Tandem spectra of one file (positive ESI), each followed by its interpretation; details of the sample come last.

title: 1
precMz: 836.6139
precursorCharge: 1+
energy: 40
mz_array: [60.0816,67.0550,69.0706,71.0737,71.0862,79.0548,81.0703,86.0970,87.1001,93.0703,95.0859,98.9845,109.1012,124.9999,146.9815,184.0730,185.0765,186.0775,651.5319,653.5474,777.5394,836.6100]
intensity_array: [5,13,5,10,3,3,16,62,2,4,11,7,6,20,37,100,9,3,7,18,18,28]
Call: Tentative composition C46H88NNaO8P+. Class: Glycerophospholipids. Another ion of the same compound would help confirm this. Estimated probability 0.88. It comes off at 12.4 min.
Peaks:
  60.0816: C3H10N+
  67.0550: C5H7+
  69.0706: C5H9+
  81.0703: C6H9+
  86.0970: C5H12N+
  93.0703: C7H9+
  95.0859: C7H11+
  109.1012: C8H13+
  146.9815: C2H5NaO4P+
  777.5394: C43H79NaO8P+ (C3H9N lost)
  836.6100: C46H88NNaO8P+ precursor

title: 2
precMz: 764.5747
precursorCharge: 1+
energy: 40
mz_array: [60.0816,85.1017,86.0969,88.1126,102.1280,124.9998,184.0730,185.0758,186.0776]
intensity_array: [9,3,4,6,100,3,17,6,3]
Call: By mass alone: 102.1280 C6H16N+, 88.1126 C5H14N+, 60.0816 C3H10N+. It comes off at 12.6 min.

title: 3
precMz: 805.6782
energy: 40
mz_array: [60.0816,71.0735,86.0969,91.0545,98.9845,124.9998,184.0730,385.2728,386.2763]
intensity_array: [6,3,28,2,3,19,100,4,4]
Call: Tentative composition C45H94N2O7P+. Estimated probability 0.74. It comes off at 13.0 min.
Peaks:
  60.0816: C3H10N+
  86.0969: C5H12N+
  124.9998: C2H6O4P+
  184.0730: C5H15NO4P+

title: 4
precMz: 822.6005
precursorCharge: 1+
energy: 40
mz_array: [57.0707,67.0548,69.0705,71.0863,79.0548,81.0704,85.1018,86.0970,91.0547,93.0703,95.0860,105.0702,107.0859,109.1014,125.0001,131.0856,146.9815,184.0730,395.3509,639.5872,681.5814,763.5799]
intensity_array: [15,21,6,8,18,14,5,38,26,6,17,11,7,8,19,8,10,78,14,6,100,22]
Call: Tentative composition C47H85NO8P+. Estimated probability 0.86. It comes off at 13.0 min.
Peaks:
  57.0707: C4H9+
  67.0548: C5H7+
  69.0705: C5H9+
  71.0863: C5H11+
  79.0548: C6H7+
  81.0704: C6H9+
  85.1018: C6H13+
  86.0970: C5H12N+
  91.0547: C7H7+
  93.0703: C7H9+
  95.0860: C7H11+
  105.0702: C8H9+
  107.0859: C8H11+
  109.1014: C8H13+
  125.0001: C2H6O4P+
  131.0856: C10H11+
  184.0730: C5H15NO4P+
  395.3509: C25H47O3+
  639.5872: C40H80O3P+ (C7H5NO5 lost)

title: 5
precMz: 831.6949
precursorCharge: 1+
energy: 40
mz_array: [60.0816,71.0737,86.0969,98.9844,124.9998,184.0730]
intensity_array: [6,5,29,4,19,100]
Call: Tentative composition C47H96N2O7P+. Another ion of the same compound would help confirm this. Estimated probability 0.90. It comes off at 12.9 min.
Peaks:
  60.0816: C3H10N+
  86.0969: C5H12N+
  98.9844: H4O4P+
  124.9998: C2H6O4P+
  184.0730: C5H15NO4P+

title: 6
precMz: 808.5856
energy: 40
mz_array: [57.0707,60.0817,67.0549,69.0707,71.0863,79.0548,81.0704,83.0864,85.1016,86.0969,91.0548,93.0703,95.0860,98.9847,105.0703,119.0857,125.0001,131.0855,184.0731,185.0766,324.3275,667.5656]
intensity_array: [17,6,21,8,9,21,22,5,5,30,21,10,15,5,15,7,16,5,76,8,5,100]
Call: Ion formula C46H83NO8P+; adduct and structure open. Class: Glycerophospholipids. Estimated probability 0.98. It comes off at 12.6 min.
Peaks:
  57.0707: C4H9+
  60.0817: C3H10N+
  67.0549: C5H7+
  69.0707: C5H9+
  71.0863: C5H11+
  79.0548: C6H7+
  81.0704: C6H9+
  83.0864: C6H11+
  85.1016: C6H13+
  86.0969: C5H12N+
  91.0548: C7H7+
  93.0703: C7H9+
  95.0860: C7H11+
  98.9847: H4O4P+
  105.0703: C8H9+
  119.0857: C9H11+
  125.0001: C2H6O4P+
  131.0855: C10H11+
  184.0731: C5H15NO4P+
  324.3275: C21H42NO+

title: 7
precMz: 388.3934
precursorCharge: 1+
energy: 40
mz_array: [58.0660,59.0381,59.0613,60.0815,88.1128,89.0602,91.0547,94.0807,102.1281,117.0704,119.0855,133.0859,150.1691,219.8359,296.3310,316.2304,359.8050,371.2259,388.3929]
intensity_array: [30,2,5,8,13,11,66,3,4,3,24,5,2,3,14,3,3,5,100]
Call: Likely N-Benzyldimethylstearyl ammonium, CCCCCCCCCCCCCCCCCC[N+](C)(C)Cc1ccccc1 or a close isomer (C27H50N, [M]+). Class: Benzene and substituted derivatives. Estimated probability 0.80. The spectrum may be mixed. It comes off at 12.5 min.
Peaks:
  58.0660: C3H8N+
  60.0815: C3H10N+
  88.1128: C5H14N+
  91.0547: C7H7+
  102.1281: C6H16N+
  117.0704: C9H9+
  119.0855: C9H11+
  296.3310: C20H42N+ (C7H8 lost)
  388.3929: C27H50N+ precursor
Possible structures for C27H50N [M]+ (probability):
  0.80 N-Benzyldimethylstearyl ammonium, CCCCCCCCCCCCCCCCCC[N+](C)(C)Cc1ccccc1
  0.12 hexadecyl-dimethyl-(1-phenylpropan-2-yl)azanium, CCCCCCCCCCCCCCCC[N+](C)(C)C(C)Cc1ccccc1
  0.08 none of these

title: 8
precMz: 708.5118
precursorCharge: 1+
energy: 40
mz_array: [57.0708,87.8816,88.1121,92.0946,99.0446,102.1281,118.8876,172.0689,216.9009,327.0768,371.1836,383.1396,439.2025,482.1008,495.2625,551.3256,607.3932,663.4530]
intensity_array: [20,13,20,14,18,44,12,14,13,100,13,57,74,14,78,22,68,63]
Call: By mass alone: 102.1281 C6H16N+, 99.0446 C5H7O2+, 88.1121 C5H14N+, 57.0708 C4H9+. It comes off at 12.5 min.

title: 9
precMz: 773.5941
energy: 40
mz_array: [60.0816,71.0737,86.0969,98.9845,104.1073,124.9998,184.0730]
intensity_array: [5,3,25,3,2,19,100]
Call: By mass alone: 86.0969 C5H12N+, 60.0816 C3H10N+. The spectrum may be mixed. It comes off at 13.1 min.

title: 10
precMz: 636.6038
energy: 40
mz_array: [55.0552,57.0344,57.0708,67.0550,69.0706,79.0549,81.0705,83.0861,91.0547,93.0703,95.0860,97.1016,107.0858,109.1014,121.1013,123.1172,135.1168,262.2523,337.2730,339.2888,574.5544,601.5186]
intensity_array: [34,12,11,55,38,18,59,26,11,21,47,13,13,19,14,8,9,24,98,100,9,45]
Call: Tentative formulas, best first: C39H78N3O3+, score 0.48. By mass alone: 135.1168 C10H15+, 123.1172 C9H15+, 121.1013 C9H13+, 109.1014 C8H13+, 107.0858 C8H11+, 97.1016 C7H13+, 95.0860 C7H11+, 93.0703 C7H9+, 91.0547 C7H7+, 83.0861 C6H11+, 81.0705 C6H9+, 79.0549 C6H7+, 69.0706 C5H9+, 67.0550 C5H7+, 57.0708 C4H9+, 57.0344 C3H5O+, 55.0552 C4H7+. The spectrum may be mixed. It comes off at 12.5 min.

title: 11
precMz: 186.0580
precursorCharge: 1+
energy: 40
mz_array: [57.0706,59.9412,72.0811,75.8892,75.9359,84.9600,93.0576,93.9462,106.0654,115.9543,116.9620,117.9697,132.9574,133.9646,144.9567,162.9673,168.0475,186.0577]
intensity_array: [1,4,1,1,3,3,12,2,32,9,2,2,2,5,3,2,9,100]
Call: Tentative composition C8H12NO2S+. The call may need more than this one scan. Estimated probability 0.61. It comes off at 12.7 min.
Peaks:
  93.0576: C6H7N+•
  106.0654: C7H8N+ (CH4O2S lost)
  168.0475: C8H10NOS+ (H2O lost)
  186.0577: C8H12NO2S+ precursor

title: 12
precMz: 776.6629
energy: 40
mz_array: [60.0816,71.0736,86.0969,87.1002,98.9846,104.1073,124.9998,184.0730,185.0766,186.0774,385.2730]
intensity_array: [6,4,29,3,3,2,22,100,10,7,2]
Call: Tentatively the lipid SM 38:1;O2 (C43H87N2O6P, [M+NH4]+). Another ion of the same compound would help confirm this. Estimated probability 0.56. The spectrum may be mixed. It comes off at 13.1 min.
Peaks:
  60.0816: C3H10N+
  86.0969: C5H12N+
  124.9998: C2H6O4P+

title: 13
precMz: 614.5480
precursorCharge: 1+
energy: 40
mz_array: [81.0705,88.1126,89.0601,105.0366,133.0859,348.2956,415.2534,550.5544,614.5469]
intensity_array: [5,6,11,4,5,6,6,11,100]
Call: Tentatively the lipid Cer 38:2;O2 (C38H73NO3, [M+Na]+). Another ion of the same compound would help confirm this. Estimated probability 0.58. It comes off at 12.4 min.
Peaks:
  81.0705: C6H9+
  88.1126: C5H14N+
  550.5544: C36H72NO2+ (C2HNaO lost)
  614.5469: C38H73NNaO3+ precursor

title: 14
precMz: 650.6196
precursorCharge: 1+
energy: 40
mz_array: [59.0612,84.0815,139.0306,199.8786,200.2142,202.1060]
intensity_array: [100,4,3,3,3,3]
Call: Tentative formulas, best first: C40H80N3O3+, score 0.16. By mass alone: 59.0612 C2H7N2+. It comes off at 12.4 min.

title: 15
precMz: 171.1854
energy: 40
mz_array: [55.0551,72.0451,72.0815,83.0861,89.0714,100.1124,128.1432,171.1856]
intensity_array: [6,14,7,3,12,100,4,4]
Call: C10H23N2+; most likely C10H22N2 as [M+H]+. No structure assigned. Estimated probability 0.89. The spectrum may be mixed. It comes off at 13.0 min.
Peaks:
  55.0551: C4H7+ (C6H16N2 lost)
  72.0815: C4H10N+ (C6H13N lost)
  100.1124: C6H14N+ (C4H9N lost)
  128.1432: C8H18N+ (C2H5N lost)
  171.1856: C10H23N2+ precursor

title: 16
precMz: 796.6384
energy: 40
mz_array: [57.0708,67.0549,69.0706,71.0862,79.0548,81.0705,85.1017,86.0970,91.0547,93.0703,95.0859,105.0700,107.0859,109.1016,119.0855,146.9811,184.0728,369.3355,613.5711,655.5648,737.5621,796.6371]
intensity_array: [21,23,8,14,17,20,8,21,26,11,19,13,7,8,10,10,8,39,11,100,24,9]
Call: Ion formula C44H89N2NaO6P+; adduct and structure open. The selected precursor is its M+1 isotope peak. Estimated probability 0.93. The spectrum may be mixed. It comes off at 12.9 min.

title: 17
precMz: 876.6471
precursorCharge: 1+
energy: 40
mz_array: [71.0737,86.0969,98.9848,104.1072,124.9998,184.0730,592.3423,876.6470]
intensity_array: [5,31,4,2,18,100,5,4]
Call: Tentative composition C51H91NO8P+. Class: Glycerophospholipids. Estimated probability 0.88. It comes off at 13.0 min.
Peaks:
  86.0969: C5H12N+
  124.9998: C2H6O4P+
  184.0730: C5H15NO4P+
  592.3423: C32H51NO7P+
  876.6470: C51H91NO8P+ precursor

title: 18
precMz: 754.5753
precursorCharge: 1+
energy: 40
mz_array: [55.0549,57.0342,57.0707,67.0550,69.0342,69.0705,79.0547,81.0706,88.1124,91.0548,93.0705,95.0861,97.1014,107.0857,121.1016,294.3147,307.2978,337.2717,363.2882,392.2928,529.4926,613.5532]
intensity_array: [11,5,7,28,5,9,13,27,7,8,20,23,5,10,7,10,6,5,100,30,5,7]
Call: Ion formula C43H81NO7P+; adduct and structure open. Class: Glycerophospholipids. Estimated probability 0.99. It comes off at 12.5 min.
Peaks:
  55.0549: C4H7+
  57.0342: C3H5O+
  57.0707: C4H9+
  67.0550: C5H7+
  69.0342: C4H5O+
  69.0705: C5H9+
  79.0547: C6H7+
  81.0706: C6H9+
  88.1124: C5H14N+
  91.0548: C7H7+
  93.0705: C7H9+
  95.0861: C7H11+
  97.1014: C7H13+
  107.0857: C8H11+
  121.1016: C9H13+
  294.3147: C20H40N+
  392.2928: C20H43NO4P+

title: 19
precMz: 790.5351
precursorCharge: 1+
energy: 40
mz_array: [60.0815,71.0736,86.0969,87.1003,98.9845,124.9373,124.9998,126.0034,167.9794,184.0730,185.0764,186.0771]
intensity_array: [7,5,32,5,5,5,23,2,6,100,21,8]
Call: By mass alone: 86.0969 C5H12N+, 60.0815 C3H10N+. The spectrum may be mixed. It comes off at 12.7 min.

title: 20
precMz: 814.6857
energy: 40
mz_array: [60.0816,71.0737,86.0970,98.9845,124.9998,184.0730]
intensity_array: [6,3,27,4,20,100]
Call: Lipid SM 42:2;O2 (C47H93N2O6P, [M+H]+); chains and positions are not fixed. The selected precursor is its M+1 isotope peak. Estimated probability 0.93. The spectrum may be mixed. It comes off at 13.0 min.

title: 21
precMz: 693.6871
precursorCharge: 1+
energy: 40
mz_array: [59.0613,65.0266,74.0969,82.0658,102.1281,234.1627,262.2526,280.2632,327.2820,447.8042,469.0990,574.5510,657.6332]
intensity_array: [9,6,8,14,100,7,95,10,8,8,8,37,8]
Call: By mass alone: 102.1281 C6H16N+, 82.0658 C5H8N+, 74.0969 C4H12N+, 59.0613 C2H7N2+. It comes off at 12.5 min.

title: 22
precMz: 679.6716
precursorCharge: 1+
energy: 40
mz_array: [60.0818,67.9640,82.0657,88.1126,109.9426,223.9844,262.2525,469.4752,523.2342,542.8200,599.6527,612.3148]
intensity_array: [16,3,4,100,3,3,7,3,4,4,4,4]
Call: Tentative formulas, best first: C43H87N2O3+, score 0.51. The first would be C43H86N2O3 as [M+H]+. Assuming C43H87N2O3+: assigned ions: 262.2525 C18H32N+, 88.1126 C5H14N+, 60.0818 C3H10N+. It comes off at 12.5 min.

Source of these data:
Species: Mus musculus
Instrument: Thermo Q Exactive Plus Orbitrap
Study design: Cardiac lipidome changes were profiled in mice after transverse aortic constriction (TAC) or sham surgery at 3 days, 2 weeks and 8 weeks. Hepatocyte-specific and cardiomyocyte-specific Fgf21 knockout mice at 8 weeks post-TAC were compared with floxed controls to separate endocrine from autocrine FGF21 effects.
Treatment: transverse aortic constriction
Time: 3 days post-surgery
Genotype: Fgf21 floxed control (wild type)
Method: positive ion mode, reversed phase C18
Material: heart
Dataset: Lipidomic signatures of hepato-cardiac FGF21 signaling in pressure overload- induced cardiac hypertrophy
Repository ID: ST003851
